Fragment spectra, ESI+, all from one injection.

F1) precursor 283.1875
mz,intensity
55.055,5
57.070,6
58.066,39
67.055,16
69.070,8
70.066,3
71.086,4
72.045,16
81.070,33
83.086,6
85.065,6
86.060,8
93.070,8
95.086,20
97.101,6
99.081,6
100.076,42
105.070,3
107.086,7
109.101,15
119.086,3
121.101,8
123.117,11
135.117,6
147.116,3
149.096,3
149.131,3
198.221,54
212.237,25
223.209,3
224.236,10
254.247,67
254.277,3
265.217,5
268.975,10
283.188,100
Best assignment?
Low-mass fragments fit 99.081 C6H11O+, 97.101 C7H13+, 85.065 C5H9O+, 83.086 C6H11+, 81.070 C6H9+, 72.045 C3H6NO+, 71.086 C5H11+, 69.070 C5H9+, 67.055 C5H7+, 57.070 C4H9+, 55.055 C4H7+. Eluted at 232 s.

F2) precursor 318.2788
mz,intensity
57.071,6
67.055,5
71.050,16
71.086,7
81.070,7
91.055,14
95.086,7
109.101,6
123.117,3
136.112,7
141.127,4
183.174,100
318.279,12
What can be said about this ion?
Ion C21H36NO+, likely [M]+ of C21H36NO; structure open. Likely class: Benzene and substituted derivatives. Confidence 0.90. Eluted at 235 s.
Peak formulas, by exact mass: m/z 57.071 C4H9+; m/z 67.055 C5H7+; m/z 71.050 C4H7O+; m/z 71.086 C5H11+; m/z 81.070 C6H9+; m/z 91.055 C7H7+; m/z 95.086 C7H11+; m/z 109.101 C8H13+; m/z 136.112 C9H14N+; m/z 183.174 C12H23O+; m/z 318.279 precursor
Chance of each structure for C21H36NO [M]+: CCCCCCCCC(=O)CCC[N+](C)(C)Cc1ccccc1 (in silico): 0.22; none of these: 0.78

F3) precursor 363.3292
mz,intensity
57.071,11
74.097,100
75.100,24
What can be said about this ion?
Tentative composition C20H44NO4+. The selected precursor is its M+1 isotope peak. Confidence 0.59. Eluted at 237 s.

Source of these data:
Organism or sample type: Streptomyces sp.
Acquired on: Q Exactive HF
Study design: Non-targeted metabolomics of extracts from Streptomyces isolates, intended for natural product discovery in a teaching class. Extracts of several isolates are compared with a media blank and a QC mix.
Project: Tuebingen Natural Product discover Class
